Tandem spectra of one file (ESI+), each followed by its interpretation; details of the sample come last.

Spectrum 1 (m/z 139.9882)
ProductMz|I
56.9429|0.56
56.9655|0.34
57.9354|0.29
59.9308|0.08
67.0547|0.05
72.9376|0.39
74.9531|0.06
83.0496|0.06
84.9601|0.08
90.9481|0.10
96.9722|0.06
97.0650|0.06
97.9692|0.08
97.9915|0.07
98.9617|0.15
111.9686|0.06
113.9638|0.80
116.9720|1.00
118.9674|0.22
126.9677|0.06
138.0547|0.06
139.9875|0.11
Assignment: Likely inorganic or metal-containing ion. RT 2.1 min.

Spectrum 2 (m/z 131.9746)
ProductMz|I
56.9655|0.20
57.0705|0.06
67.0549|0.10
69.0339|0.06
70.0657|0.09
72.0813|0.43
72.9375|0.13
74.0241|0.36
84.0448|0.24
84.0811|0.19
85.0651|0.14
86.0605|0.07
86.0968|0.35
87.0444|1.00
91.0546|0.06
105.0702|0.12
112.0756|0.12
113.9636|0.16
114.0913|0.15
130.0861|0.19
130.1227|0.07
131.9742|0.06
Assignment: Neutral losses: H2O to 113.9636. No confident formula. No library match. RT 2.1 min.

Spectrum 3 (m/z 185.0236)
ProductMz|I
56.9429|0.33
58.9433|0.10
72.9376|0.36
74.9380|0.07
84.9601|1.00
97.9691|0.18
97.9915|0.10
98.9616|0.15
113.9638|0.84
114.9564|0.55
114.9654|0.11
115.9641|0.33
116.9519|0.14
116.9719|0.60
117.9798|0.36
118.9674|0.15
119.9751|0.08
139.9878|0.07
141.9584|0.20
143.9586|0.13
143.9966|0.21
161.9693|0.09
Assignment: Likely inorganic or metal-containing ion. RT 2.2 min.

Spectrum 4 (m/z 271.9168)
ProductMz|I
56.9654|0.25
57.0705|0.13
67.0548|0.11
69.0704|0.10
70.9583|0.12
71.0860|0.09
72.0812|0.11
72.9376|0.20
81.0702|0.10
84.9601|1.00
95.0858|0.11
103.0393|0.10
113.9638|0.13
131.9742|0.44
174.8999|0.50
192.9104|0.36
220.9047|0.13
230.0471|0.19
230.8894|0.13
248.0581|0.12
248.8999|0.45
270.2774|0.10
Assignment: Likely inorganic or metal-containing ion. This scan alone may not settle the call. RT 2.1 min.

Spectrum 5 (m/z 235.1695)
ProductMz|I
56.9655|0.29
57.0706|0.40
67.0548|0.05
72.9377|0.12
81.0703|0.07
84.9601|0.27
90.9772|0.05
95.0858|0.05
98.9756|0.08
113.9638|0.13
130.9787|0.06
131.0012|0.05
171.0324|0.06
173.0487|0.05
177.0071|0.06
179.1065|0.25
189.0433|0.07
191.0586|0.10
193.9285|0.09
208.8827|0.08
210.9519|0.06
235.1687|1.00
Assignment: Ion formula C15H23O2+; adduct and structure open. RT 2.2 min.

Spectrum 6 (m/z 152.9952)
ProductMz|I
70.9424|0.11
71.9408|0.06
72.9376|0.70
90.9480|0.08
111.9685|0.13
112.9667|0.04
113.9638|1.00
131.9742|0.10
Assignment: Likely inorganic or metal-containing ion. RT 2.2 min.

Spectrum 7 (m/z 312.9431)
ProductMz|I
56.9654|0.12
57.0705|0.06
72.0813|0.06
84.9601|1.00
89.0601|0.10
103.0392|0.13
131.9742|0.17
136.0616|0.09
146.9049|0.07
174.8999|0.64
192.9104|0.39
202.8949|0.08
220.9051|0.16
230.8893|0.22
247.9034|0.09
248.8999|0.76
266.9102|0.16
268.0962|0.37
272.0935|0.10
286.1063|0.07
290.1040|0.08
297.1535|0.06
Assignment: Likely inorganic or metal-containing ion. This scan alone may not settle the call. RT 2.2 min.

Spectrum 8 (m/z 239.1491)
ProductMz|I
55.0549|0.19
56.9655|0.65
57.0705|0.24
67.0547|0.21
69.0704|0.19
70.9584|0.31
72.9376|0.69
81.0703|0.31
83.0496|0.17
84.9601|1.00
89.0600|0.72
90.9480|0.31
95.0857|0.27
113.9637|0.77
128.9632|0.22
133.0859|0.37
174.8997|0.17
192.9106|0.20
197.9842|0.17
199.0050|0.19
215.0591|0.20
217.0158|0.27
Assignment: By mass alone: 89.0600 C4H9O2+, 57.0705 C4H9+. Possible markers: 89.0600 (polyethylene glycol unit). No confident formula. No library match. RT 2.2 min.

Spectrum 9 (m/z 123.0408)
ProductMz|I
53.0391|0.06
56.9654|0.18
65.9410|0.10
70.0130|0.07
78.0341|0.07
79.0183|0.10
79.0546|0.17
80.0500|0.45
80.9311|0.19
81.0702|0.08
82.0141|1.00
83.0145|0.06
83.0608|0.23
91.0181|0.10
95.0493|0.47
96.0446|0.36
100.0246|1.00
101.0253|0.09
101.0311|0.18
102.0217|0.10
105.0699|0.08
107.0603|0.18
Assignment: Likely magnesium adduct ion: MgC4H7N2O+. RT 2.2 min.

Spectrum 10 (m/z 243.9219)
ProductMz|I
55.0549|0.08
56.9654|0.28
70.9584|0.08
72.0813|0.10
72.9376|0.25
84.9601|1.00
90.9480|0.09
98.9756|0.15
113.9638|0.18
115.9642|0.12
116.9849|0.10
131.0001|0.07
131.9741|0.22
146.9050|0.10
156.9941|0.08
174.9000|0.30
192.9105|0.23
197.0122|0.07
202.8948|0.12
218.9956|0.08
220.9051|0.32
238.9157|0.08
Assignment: Likely inorganic or metal-containing ion. RT 2.2 min.

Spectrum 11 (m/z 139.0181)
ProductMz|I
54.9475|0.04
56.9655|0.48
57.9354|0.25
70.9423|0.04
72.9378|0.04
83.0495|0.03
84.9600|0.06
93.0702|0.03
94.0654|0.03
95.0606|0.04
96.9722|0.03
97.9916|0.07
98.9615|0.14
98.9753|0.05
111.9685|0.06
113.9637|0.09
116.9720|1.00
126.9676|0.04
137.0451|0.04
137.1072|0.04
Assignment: Likely inorganic or metal-containing ion. RT 2.2 min.

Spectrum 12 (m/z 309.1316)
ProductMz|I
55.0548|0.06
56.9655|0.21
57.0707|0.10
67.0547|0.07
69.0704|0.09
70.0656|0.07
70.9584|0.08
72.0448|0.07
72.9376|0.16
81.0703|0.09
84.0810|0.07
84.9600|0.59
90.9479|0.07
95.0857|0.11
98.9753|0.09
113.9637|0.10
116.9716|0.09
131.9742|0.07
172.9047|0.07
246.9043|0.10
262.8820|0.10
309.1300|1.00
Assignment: By mass alone: 95.0857 C7H11+, 84.0810 C5H10N+, 81.0703 C6H9+, 72.0448 C3H6NO+, 70.0656 C4H8N+, 69.0704 C5H9+, 67.0547 C5H7+, 57.0707 C4H9+, 55.0548 C4H7+. No confident formula. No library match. RT 2.2 min.

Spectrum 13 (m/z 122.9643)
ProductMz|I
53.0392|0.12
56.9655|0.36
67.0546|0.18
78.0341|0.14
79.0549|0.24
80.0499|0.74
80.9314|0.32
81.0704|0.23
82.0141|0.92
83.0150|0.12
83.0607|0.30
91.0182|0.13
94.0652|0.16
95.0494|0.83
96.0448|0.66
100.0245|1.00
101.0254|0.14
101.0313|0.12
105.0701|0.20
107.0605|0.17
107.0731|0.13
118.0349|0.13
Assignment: No confident formula. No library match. RT 2.2 min.

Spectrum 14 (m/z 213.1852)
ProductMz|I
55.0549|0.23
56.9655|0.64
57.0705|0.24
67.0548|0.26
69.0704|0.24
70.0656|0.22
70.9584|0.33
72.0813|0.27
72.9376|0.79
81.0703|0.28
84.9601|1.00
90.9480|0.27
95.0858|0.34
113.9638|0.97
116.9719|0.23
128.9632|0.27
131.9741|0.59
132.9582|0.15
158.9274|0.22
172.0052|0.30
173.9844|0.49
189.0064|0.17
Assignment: By mass alone: 95.0858 C7H11+, 81.0703 C6H9+, 69.0704 C5H9+, 67.0548 C5H7+, 57.0705 C4H9+, 55.0549 C4H7+. No confident formula. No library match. RT 2.2 min.

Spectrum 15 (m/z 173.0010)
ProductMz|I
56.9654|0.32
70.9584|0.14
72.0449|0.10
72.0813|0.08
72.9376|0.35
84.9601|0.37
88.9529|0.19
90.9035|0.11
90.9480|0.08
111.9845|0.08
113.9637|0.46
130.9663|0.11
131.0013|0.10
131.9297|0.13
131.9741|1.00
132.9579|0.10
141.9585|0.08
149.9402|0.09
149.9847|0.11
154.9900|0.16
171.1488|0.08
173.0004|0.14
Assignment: Likely inorganic or metal-containing ion. RT 2.2 min.

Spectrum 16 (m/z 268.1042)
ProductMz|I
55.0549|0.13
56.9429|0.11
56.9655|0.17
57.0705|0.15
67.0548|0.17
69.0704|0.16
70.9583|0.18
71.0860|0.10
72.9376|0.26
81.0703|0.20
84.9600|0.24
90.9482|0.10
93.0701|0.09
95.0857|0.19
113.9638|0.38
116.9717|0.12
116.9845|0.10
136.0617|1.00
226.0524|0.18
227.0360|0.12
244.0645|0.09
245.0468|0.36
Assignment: Best ion formula, uncertain: C10H14N5O4+. This scan alone may not settle the call. Much of the strong signal is not assigned to this ion. RT 2.1 min.

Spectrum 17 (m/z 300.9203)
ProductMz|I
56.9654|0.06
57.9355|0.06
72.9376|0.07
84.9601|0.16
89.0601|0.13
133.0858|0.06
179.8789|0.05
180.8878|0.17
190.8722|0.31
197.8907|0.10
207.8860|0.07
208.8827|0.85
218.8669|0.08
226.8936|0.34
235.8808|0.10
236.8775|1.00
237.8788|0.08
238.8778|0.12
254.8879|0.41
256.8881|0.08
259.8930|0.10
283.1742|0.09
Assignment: Likely inorganic or metal-containing ion. RT 2.2 min.

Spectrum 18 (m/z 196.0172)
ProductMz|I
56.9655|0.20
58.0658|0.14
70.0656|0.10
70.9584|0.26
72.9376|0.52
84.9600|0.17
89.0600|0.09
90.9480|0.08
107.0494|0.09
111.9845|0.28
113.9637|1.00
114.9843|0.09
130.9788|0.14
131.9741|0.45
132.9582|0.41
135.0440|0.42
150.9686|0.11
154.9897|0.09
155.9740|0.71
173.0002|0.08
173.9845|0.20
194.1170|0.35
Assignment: Likely inorganic or metal-containing ion. RT 2.2 min.

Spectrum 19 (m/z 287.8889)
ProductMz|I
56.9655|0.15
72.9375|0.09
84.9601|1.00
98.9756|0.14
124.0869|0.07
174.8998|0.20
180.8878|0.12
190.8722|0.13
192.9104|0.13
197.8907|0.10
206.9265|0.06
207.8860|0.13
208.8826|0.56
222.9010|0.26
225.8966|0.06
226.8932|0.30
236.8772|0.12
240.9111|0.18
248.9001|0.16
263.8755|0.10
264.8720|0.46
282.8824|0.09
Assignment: Likely inorganic or metal-containing ion. RT 2.2 min.

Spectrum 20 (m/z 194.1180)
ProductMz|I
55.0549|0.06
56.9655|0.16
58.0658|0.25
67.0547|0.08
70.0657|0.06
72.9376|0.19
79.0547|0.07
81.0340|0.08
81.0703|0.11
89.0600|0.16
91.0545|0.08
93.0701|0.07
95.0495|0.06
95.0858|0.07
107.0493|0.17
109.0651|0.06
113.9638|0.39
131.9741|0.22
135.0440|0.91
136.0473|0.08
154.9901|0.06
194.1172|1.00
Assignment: C11H16NO2+; most likely C11H15NO2 as [M+H]+. No structure assigned. RT 2.1 min.
Assigned peaks: 194.1172 C11H16NO2+ precursor; 135.0440 C8H7O2+ (loss of C3H9N); 109.0651 C7H9O+ (loss of C4H7NO); 107.0493 C7H7O+ (loss of C4H9NO); 95.0858 C7H11+ (loss of C4H5NO2); 95.0495 C6H7O+ (loss of C5H9NO); 93.0701 C7H9+; 91.0545 C7H7+; 81.0703 C6H9+; 81.0340 C5H5O+; 79.0547 C6H7+; 70.0657 C4H8N+; 67.0547 C5H7+; 58.0658 C3H8N+; 55.0549 C4H7+

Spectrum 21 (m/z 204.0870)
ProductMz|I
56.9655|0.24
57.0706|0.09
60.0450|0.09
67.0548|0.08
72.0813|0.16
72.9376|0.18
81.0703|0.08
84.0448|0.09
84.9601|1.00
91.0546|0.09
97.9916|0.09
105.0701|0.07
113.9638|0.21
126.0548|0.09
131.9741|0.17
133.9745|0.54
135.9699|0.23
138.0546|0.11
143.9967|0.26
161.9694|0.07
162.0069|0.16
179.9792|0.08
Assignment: Best ion formula, uncertain: C8H14NO5+. This scan alone may not settle the call. Much of the strong signal is not assigned to this ion. RT 2.1 min.

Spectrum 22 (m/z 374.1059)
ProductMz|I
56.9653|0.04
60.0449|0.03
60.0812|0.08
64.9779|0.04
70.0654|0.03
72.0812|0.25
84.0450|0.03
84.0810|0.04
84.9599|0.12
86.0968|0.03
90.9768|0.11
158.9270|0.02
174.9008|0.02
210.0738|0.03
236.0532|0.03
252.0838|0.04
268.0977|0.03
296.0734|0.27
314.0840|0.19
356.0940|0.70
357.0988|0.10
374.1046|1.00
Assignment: C13H21NNaO10+; most likely C13H21NO10 as [M+Na]+. No structure assigned. RT 2.1 min.

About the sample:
Mass spectrometer: Q Exactive Plus
Preparation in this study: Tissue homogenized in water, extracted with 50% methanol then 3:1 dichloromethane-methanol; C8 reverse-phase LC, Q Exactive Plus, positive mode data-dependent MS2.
Sample metadata: run type: standard; method: C8 reverse phase, positive mode ddMS2, Q Exactive Plus
Study: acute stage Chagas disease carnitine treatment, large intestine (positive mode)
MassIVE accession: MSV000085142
